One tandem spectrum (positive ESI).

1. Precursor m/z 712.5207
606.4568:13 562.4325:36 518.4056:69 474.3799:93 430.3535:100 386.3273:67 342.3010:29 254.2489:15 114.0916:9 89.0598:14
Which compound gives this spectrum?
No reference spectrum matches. Tentative formulas, best first: C36H74NO12+ 0.63. Assuming C36H74NO12+: peaks explained: 606.4568 C32H64NO9+, 562.4325 C30H60NO8+, 518.4056 C28H56NO7+, 474.3799 C26H52NO6+, 430.3535 C24H48NO5+, 386.3273 C22H44NO4+, 342.3010 C20H40NO3+, 254.2489 C16H32NO+, 89.0598 C4H9O2+. Retention time: 320 s.

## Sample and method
Organism or sample type: Homo sapiens
Instrument: Q Exactive
Clinical group: Staphylococcus aureus device infection
Method: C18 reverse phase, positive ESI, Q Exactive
Material: saliva swab
Treatment: bacteriophage therapy with antibiotics
Time: day 18
Extract: methanol-water (4:1)
Study: Bacteriophage
